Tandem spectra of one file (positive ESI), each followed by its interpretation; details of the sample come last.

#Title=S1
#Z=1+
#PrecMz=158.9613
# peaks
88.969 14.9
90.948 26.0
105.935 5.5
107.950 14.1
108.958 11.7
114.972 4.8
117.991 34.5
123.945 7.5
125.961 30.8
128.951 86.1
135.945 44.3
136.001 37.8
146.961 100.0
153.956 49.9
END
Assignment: Reads as inorganic or metal-containing ion. Retention 0.5 min.

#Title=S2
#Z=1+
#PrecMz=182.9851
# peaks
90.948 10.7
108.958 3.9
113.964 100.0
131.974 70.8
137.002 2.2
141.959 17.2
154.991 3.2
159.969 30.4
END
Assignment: Reads as inorganic or metal-containing ion. Retention 0.5 min.

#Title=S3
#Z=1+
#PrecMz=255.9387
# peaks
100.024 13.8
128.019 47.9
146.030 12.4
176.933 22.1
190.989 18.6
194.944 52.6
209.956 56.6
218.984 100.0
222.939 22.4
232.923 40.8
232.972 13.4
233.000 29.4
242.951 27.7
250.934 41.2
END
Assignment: Reads as inorganic or metal-containing ion. Retention 0.6 min.

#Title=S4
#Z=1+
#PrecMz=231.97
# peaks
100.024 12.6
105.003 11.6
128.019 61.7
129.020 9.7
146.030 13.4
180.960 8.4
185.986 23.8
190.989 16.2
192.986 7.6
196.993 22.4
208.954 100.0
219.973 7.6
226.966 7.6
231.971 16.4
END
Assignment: Reads as inorganic or metal-containing ion. This scan alone may not settle the call. Retention 0.6 min.

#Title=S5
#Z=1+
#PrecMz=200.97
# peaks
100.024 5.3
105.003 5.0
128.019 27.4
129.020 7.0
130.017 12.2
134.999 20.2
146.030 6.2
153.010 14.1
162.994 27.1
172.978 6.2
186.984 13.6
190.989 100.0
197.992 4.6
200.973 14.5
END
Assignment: Reads as inorganic or metal-containing ion. This scan alone may not settle the call. Retention 0.6 min.

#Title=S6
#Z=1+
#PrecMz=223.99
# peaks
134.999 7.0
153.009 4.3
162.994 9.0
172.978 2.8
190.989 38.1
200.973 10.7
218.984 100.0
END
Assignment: Reads as metal adduct ion. Retention 0.6 min.

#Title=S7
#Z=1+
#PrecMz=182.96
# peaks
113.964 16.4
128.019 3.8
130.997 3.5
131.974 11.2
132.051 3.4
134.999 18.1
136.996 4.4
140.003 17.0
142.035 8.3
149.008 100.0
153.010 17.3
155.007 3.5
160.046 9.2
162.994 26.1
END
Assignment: Reads as inorganic or metal-containing ion. This scan alone may not settle the call. Retention 0.6 min.

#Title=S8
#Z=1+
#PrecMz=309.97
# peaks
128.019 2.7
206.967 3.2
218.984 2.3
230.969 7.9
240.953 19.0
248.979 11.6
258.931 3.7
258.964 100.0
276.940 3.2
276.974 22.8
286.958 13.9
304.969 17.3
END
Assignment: Reads as inorganic or metal-containing ion. Retention 0.6 min.

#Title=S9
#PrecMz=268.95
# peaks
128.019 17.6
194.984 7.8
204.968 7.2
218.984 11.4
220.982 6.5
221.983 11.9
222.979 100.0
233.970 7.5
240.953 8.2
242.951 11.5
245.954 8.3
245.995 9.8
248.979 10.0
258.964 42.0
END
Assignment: Reads as inorganic or metal-containing ion. Retention 0.6 min.

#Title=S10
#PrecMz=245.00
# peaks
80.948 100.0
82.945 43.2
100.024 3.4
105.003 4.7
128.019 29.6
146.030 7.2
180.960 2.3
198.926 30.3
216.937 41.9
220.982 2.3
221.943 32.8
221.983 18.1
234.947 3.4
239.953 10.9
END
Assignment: Reads as inorganic or metal-containing ion. Retention 0.6 min.

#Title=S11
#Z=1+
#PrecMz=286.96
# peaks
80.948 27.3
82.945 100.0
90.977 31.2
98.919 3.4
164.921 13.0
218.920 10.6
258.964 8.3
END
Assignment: Reads as inorganic or metal-containing ion. Retention 0.6 min.

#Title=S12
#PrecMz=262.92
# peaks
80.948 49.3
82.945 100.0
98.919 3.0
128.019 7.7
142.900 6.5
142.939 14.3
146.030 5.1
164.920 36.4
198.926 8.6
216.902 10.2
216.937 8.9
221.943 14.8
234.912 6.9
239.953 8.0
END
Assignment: Reads as inorganic or metal-containing ion. Retention 0.6 min.

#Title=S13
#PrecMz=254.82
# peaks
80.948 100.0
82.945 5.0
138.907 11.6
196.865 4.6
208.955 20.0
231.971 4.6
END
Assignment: Reads as inorganic or metal-containing ion. Retention 0.6 min.

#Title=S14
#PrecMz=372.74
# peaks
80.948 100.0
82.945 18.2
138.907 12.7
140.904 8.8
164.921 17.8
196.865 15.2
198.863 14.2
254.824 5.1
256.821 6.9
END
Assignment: Reads as inorganic or metal-containing ion. Retention 0.6 min.

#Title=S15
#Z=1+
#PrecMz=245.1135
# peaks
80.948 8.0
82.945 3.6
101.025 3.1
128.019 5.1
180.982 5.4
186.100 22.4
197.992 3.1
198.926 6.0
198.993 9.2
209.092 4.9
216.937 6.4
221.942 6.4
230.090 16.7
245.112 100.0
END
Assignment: No confident formula. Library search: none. Retention 0.7 min.

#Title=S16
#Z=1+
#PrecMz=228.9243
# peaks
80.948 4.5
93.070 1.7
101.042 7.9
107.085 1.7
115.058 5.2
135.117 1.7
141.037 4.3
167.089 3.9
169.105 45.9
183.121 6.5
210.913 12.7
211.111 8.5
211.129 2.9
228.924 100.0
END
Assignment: Reads as inorganic or metal-containing ion. This scan alone may not settle the call. Retention 0.7 min.

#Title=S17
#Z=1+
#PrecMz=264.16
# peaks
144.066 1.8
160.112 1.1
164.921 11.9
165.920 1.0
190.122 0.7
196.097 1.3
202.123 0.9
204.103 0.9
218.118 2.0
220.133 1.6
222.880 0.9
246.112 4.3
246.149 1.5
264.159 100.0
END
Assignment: Low-mass fragments fit 144.066 C6H10NO3+. No confident formula. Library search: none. Retention 0.7 min.

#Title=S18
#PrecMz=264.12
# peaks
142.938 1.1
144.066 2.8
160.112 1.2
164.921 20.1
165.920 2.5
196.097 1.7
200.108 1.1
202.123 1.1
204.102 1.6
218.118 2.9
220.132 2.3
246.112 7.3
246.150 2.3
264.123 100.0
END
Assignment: Low-mass fragments fit 144.066 C6H10NO3+. No confident formula. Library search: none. Retention 0.7 min.

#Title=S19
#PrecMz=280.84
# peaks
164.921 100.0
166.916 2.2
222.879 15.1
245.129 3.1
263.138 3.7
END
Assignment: Reads as inorganic or metal-containing ion. Retention 0.7 min.

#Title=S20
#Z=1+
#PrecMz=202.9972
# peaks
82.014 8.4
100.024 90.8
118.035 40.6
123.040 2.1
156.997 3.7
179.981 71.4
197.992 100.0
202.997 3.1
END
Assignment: Likely magnesium adduct ion: MgC4H7N2O4S+. Retention 0.8 min.

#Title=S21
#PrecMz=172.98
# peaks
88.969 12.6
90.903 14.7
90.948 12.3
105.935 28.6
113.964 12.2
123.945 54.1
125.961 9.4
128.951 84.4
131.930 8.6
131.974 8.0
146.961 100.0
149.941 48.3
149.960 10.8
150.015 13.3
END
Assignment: Reads as inorganic or metal-containing ion. Retention 0.8 min.

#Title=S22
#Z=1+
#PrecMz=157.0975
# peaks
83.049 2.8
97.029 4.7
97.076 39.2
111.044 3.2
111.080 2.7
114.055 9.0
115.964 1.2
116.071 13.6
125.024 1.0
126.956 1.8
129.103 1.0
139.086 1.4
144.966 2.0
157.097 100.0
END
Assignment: Low-mass fragments fit 116.071 C5H10NO2+, 114.055 C5H8NO2+, 111.080 C7H11O+, 111.044 C6H7O2+, 97.076 C5H9N2+, 97.029 C5H5O2+, 83.049 C5H7O+. No confident formula. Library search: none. Retention 0.9 min.

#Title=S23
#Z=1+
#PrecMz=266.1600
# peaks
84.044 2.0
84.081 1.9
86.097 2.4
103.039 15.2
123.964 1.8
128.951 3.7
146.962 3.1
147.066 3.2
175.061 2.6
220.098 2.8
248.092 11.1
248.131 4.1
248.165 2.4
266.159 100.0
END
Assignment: Low-mass fragments fit 147.066 C6H11O4+, 103.039 C4H7O3+, 86.097 C5H12N+, 84.081 C5H10N+. Commonly read as 86.097 (leucine or isoleucine immonium), though other structures fit. No confident formula. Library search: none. Retention 0.9 min.

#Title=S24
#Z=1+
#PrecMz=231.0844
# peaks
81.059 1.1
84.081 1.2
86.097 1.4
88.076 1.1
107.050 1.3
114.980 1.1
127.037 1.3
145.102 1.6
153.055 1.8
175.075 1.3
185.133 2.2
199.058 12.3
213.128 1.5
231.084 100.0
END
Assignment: Low-mass fragments fit 153.055 C8H9O3+, 107.050 C7H7O+, 88.076 C4H10NO+, 84.081 C5H10N+. No confident formula. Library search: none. Retention 0.9 min.

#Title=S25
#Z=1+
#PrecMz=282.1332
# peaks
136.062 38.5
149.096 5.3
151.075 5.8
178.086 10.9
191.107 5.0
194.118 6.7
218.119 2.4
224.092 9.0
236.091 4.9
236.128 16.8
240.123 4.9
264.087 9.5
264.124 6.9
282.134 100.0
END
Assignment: Low-mass fragments fit 149.096 C10H13O+, 136.062 C5H6N5+. Commonly read as 136.062 (protonated adenine), though other structures fit. No confident formula. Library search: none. Retention 1.1 min.

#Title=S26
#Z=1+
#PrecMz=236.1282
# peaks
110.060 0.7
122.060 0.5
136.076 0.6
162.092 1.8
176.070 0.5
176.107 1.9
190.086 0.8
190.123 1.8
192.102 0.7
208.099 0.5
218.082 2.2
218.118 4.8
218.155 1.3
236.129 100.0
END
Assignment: Low-mass fragments fit 136.076 C8H10NO+, 110.060 C6H8NO+. No confident formula. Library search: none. Retention 1.2 min.

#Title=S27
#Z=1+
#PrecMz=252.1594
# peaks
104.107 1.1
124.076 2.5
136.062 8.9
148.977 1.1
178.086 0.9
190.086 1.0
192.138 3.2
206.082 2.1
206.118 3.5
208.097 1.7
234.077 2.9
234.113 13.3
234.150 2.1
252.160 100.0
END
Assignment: Low-mass fragments fit 124.076 C7H10NO+, 104.107 C5H14NO+. No confident formula. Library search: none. Retention 1.2 min.

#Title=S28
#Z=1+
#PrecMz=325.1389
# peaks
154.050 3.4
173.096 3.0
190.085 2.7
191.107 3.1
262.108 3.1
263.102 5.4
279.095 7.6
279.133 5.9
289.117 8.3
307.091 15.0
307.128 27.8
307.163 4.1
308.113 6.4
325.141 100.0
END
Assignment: Low-mass fragments fit 154.050 C7H8NO3+. No confident formula. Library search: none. Retention 1.4 min.

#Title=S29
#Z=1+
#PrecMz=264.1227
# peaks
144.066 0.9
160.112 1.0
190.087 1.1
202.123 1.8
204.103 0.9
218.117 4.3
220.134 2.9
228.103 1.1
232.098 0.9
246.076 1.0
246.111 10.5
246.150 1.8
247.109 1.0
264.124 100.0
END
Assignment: Low-mass fragments fit 160.112 C11H14N+, 144.066 C6H10NO3+. No confident formula. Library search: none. Retention 1.5 min.

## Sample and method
Source given for the study: environmental samples
MS platform: Q Exactive
This injection: method: C18 reverse phase, positive ESI, Q Exactive; latitude and longitude as deposited: 34.85 N, 121.46 W; material: seawater dissolved organic matter; extract: PPL solid-phase extraction, methanol elution
Study: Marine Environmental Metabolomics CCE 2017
